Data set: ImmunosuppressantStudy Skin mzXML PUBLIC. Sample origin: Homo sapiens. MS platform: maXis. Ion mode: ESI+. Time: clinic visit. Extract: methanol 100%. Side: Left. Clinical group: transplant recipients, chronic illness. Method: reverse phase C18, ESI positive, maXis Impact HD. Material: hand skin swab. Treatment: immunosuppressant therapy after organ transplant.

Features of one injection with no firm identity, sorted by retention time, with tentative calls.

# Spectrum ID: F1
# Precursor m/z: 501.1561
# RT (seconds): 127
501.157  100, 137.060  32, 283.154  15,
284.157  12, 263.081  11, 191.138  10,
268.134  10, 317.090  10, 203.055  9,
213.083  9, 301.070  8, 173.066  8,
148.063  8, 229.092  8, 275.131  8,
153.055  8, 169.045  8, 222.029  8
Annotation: Ion formula probably C20H30NaO13+. A better scan would help confirm this.

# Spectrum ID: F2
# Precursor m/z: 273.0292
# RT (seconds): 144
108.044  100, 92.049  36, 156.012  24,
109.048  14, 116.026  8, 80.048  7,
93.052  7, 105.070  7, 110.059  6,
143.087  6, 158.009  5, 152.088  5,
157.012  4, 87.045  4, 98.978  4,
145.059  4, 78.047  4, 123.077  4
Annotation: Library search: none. Ranked ion formulas (unconfirmed): C8H9N4O5S+ (score 0.12, explains 68%). Small ions: 92.049 C6H6N+.

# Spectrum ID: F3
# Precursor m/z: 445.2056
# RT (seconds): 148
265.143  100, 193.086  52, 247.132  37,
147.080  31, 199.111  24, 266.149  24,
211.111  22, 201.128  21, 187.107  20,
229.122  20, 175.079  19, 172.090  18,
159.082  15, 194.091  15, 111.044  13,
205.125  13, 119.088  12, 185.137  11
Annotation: Tentatively dihydrophaseic acid 4-O-glucoside, CC(C=CC1(O)C2(C)COC1(C)CC(OC1OC(CO)C(O)C(O)C1O)C2)=CC(=O)O or a related isomer (C21H32O10, [M+H]+).
Peak formulas, by exact mass: 265.143 = C15H21O4+ | 247.132 = C15H19O3+ | 229.122 = C15H17O2+ | 211.111 = C15H15O+ | 201.128 = C14H17O+ | 199.111 = C14H15O+ | 193.086 = C11H13O3+ | 147.080 = C10H11O+ | 111.044 = C6H7O2+
Possible structures for C21H32O10 [M+H]+ (probability): dihydrophaseic acid 4-O-glucoside, CC(C=CC1(O)C2(C)COC1(C)CC(OC1OC(CO)C(O)C(O)C1O)C2)=CC(=O)O, p=64% | CC1C2(OC3OC(CO)C(O)C(O)C3O)CC34CC(=O)OC3(CC(O)C4C)C1(C)CO2, p=9% | none of these, p=27%

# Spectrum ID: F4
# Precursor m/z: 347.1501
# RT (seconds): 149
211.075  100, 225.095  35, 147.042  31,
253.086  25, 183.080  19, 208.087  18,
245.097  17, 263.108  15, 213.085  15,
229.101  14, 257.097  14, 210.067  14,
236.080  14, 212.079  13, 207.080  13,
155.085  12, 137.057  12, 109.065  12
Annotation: Likely formula C19H22O6 ([M+H]+, ion C19H23O6+). A better scan would help confirm this.
Peak formulas, by exact mass: 263.108 = C18H15O2+ (loss of CH8O4) | 257.097 = C19H13O+ (loss of H10O5) | 253.086 = C16H13O3+ (loss of C3H10O3) | 245.097 = C18H13O+ | 229.101 = C18H13+ | 211.075 = C14H11O2+ | 210.067 = C14H10O2+• | 183.080 = C13H11O+ | 155.085 = C12H11+ | 109.065 = C7H9O+

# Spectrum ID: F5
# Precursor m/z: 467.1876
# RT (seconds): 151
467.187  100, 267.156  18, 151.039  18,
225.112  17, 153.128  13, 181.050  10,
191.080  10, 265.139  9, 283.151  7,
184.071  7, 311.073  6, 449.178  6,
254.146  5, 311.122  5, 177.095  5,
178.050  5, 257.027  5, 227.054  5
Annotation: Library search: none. No formula scored well. Mass differences fit H2O to 449.178. Small ions: 153.128 C10H17O+.

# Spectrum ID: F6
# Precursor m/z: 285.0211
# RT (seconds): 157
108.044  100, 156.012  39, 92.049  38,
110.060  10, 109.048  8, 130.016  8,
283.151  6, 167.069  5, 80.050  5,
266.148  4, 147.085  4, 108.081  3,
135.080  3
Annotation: [M+H]+ of C10H9ClN4O2S, probably Sulfachloropyridazine, Nc1ccc(S(=O)(=O)Nc2ccc(Cl)nn2)cc1. Likely class: Benzene and substituted derivatives.
Peak formulas, by exact mass: 156.012 = C6H6NO2S+ from *S(=O)(=O)c1ccc(N)cc1 | 130.016 = C4H5ClN3+ from *Nc1ccc(Cl)nn1 | 110.060 = C6H8NO+ | 108.044 = C6H6NO+ | 92.049 = C6H6N+ from *c1ccc(N)cc1 | 80.050 = C5H6N+
Possible structures for C10H9ClN4O2S [M+H]+ (probability): Sulfachloropyridazine, Nc1ccc(S(=O)(=O)Nc2ccc(Cl)nn2)cc1, p=87% | Sulfaclozine, Nc1ccc(S(=O)(=O)Nc2cncc(Cl)n2)cc1, p=5% | none of these, p=8%

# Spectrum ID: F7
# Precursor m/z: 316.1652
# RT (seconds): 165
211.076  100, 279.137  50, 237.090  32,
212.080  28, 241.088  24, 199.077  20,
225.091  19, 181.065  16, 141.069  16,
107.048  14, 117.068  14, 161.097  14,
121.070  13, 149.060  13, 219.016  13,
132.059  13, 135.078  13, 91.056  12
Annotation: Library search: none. Ranked ion formulas (unconfirmed): C17H22N3O3+ (score 0.52, explains 52%). If right, neutral C17H21N3O3, [M+H]+. Assuming C17H22N3O3+: fragments: 225.091 C15H13O2+, 211.076 C14H11O2+, 181.065 C13H9O+, 161.097 C11H13O+, 149.060 C9H9O2+, 141.069 C11H9+.

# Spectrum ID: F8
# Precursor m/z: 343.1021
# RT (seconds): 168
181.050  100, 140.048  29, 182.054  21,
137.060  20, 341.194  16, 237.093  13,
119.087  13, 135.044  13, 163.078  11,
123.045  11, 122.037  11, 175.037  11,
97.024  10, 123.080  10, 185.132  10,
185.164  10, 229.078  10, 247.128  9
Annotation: Ion formula probably C15H19O9+.
Peak formulas, by exact mass: 181.050 = C9H9O4+ | 137.060 = C8H9O2+ | 135.044 = C8H7O2+ | 123.080 = C8H11O+ | 123.045 = C7H7O2+ | 122.037 = C7H6O2+•

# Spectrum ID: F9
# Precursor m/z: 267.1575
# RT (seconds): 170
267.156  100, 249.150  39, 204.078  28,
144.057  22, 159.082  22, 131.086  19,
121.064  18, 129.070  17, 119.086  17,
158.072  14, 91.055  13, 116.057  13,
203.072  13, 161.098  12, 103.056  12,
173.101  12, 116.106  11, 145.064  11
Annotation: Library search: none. No formula scored well. Small ions: 131.086 C10H11+.

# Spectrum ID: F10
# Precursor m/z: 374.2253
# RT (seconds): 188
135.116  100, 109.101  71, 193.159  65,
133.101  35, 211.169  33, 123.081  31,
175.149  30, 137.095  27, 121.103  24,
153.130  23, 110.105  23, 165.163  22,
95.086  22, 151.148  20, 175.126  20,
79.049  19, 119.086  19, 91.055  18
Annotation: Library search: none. Ranked ion formulas (unconfirmed): C21H32N3OS+ (score 0.12, explains 74%). Small ions: 151.148 C11H19+, 123.081 C8H11O+, 119.086 C9H11+, 109.101 C8H13+, 95.086 C7H11+, 91.055 C7H7+. Often a marker: 91.055 (benzyl or tropylium); isomers are possible.

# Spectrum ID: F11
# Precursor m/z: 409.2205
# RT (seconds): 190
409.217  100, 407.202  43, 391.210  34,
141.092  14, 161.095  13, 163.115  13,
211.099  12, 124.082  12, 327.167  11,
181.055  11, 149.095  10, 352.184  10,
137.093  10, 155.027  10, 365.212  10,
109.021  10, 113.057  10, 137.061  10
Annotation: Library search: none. No formula scored well. Mass differences fit H2O to 391.210. Small ions: 141.092 C8H13O2+, 137.061 C8H9O2+.

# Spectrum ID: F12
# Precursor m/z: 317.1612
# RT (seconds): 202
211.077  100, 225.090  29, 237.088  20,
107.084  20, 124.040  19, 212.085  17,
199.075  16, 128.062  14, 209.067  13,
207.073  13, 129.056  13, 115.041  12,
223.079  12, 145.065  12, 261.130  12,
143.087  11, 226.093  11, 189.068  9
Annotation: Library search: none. No formula scored well. Small ions: 124.040 C6H6NO2+.

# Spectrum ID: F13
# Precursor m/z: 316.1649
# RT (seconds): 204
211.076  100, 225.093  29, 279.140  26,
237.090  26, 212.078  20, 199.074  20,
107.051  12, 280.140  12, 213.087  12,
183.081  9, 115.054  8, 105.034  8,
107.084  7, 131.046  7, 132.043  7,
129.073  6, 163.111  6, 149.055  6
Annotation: Likely metal adduct ion.

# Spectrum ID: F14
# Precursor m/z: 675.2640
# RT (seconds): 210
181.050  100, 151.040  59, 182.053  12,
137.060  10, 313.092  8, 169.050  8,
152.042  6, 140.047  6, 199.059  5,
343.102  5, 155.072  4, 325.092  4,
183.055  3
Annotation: Tentatively COc1cc(CC(CO)C(CO)Cc2ccc(OC3OC(COC(=O)c4ccc(O)c(OC)c4)C(O)C(O)C3O)c(OC)c2)ccc1O or a related isomer (C34H42O14, [M+H]+). Likely class: Lignan glycosides.
Peak formulas, by exact mass: 343.102 = C15H19O9+ | 313.092 = C14H17O8+ | 199.059 = C9H11O5+ | 181.050 = C9H9O4+ | 169.050 = C8H9O4+ | 151.040 = C8H7O3+ | 137.060 = C8H9O2+
Possible structures for C34H42O14 [M+H]+ (probability): COc1cc(CC(CO)C(CO)Cc2ccc(OC3OC(COC(=O)c4ccc(O)c(OC)c4)C(O)C(O)C3O)c(OC)c2)ccc1O, p=55% | none of these, p=45%

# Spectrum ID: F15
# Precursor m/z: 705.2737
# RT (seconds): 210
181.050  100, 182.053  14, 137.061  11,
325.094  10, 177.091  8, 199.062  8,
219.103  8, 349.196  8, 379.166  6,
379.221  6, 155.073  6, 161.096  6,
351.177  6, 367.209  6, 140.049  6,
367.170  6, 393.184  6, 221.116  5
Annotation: Likely formula C35H44O15 ([M+H]+, ion C35H45O15+). Likely class: Lignan glycosides. A better scan would help confirm this.
Peak formulas, by exact mass: 367.170 = C26H23O2+ | 351.177 = C26H23O+ | 349.196 = C27H25+ | 325.094 = C15H17O8+ | 221.116 = C13H17O3+ | 219.103 = C13H15O3+ | 181.050 = C9H9O4+ | 177.091 = C11H13O2+ | 161.096 = C11H13O+ | 137.061 = C8H9O2+
Possible structures for C35H44O15 [M+H]+ (probability): COc1cc(CC(CO)C(CO)Cc2ccc(OC3OC(COC(=O)c4cc(OC)c(O)c(OC)c4)C(O)C(O)C3O)c(OC)c2)ccc1O (in silico), p=14% | none of these, p=86%

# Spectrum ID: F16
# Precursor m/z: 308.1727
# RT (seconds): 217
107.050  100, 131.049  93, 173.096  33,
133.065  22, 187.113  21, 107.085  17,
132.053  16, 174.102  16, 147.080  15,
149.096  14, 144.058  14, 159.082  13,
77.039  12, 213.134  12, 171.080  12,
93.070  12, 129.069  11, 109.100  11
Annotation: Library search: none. No formula scored well. Small ions: 107.085 C8H11+, 107.050 C7H7O+, 93.070 C7H9+, 77.039 C6H5+.

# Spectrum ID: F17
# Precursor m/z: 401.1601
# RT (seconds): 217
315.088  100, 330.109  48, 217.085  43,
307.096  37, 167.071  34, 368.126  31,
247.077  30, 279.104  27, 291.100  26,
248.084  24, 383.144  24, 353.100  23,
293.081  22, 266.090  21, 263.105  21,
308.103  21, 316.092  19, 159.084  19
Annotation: Tentatively syringaresinol, COc1cc(C2OCC3C(c4cc(OC)c(O)c(OC)c4)OCC23)cc(OC)c1O or a related isomer (C22H26O8, [M+H-H2O]+).
Peak formulas, by exact mass: 368.126 = C21H20O6+• | 353.100 = C20H17O6+ (loss of C2H8O) | 330.109 = C18H18O6+• | 315.088 = C17H15O6+ (loss of C5H10O) | 308.103 = C19H16O4+• | 307.096 = C19H15O4+ (loss of C3H10O3) | 291.100 = C19H15O3+ | 248.084 = C17H12O2+• | 217.085 = C13H13O3+ | 167.071 = C9H11O3+
Possible structures for C22H26O8 [M+H-H2O]+ (probability): syringaresinol, COc1cc(C2OCC3C(c4cc(OC)c(O)c(OC)c4)OCC23)cc(OC)c1O, p=29% | none of these, p=71%

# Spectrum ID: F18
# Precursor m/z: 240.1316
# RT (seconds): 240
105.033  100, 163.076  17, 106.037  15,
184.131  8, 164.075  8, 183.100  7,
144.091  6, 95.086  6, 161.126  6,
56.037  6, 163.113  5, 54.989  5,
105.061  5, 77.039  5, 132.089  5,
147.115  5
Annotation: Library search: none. No formula scored well. Small ions: 163.113 C11H15O+.

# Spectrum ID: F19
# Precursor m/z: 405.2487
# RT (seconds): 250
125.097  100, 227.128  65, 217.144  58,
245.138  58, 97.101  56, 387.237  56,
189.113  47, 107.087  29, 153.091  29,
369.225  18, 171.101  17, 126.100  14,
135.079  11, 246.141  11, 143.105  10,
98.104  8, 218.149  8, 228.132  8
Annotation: Ion formula probably C20H37O8+.
Peak formulas, by exact mass: 387.237 = C20H35O7+ (loss of H2O) | 369.225 = C20H33O6+ (loss of 2 H2O) | 245.138 = C12H21O5+ | 227.128 = C12H19O4+ | 217.144 = C11H21O4+ | 189.113 = C9H17O4+ | 171.101 = C9H15O3+ | 153.091 = C9H13O2+ | 125.097 = C8H13O+ | 97.101 = C7H13+

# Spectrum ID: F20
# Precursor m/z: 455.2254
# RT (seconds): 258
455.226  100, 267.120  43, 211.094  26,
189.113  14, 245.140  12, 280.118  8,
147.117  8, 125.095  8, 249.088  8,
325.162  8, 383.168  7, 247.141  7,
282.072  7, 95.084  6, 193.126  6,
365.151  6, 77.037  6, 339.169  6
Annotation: Ion formula probably C21H36NaO9+. A better scan would help confirm this.
Peak formulas, by exact mass: 455.226 = precursor | 325.162 = C15H26NaO6+ | 282.072 = C11H15NaO7+• | 267.120 = C12H20NaO5+ | 211.094 = C9H16NaO4+ | 189.113 = C9H17O4+ | 147.117 = C11H15+ | 125.095 = C8H13O+

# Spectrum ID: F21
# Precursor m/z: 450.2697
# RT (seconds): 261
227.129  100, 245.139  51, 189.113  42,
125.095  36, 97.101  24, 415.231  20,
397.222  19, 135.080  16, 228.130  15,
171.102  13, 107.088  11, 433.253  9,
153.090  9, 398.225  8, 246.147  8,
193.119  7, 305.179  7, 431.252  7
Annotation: Ion formula probably C21H40NO9+.
Peak formulas, by exact mass: 415.231 = C21H35O8+ (loss of H2O + NH3) | 397.222 = C21H33O7+ (loss of 2 H2O + NH3) | 245.139 = C12H21O5+ | 227.129 = C12H19O4+ | 189.113 = C9H17O4+ | 171.102 = C9H15O3+ | 135.080 = C9H11O+ | 125.095 = C8H13O+ | 97.101 = C7H13+

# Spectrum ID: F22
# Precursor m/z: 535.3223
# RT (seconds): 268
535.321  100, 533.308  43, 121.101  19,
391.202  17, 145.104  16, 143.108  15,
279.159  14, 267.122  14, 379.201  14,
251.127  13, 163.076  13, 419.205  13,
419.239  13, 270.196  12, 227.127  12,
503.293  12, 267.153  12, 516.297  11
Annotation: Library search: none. No formula scored well. Small ions: 121.101 C9H13+.

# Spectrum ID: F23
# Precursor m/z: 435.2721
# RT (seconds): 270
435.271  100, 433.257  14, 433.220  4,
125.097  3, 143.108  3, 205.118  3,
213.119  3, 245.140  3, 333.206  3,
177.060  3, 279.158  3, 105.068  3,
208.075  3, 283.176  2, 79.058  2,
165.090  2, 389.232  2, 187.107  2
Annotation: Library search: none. No formula scored well. Mass differences fit C2H6O to 389.232.

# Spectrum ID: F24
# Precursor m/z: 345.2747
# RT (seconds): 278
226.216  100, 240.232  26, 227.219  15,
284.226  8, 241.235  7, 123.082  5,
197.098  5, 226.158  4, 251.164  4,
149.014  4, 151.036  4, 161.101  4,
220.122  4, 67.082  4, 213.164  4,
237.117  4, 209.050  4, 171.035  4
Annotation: Ion formula probably C18H37N2O4+.
Peak formulas, by exact mass: 240.232 = C15H30NO+ | 226.216 = C14H28NO+ | 213.164 = C16H21+
Possible structures for C18H36N2O4 [M+H]+ (probability): CCCCCCCCCCCC(=O)NCCN(CCO)CC(=O)O, p=22% | none of these, p=78%

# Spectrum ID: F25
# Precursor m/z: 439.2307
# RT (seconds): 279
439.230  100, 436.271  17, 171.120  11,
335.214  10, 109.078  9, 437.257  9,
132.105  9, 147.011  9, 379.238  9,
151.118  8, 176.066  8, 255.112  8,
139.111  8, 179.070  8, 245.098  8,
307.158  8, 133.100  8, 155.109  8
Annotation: Ion formula probably C21H36NaO8+. This spectrum alone may not be enough to confirm it.
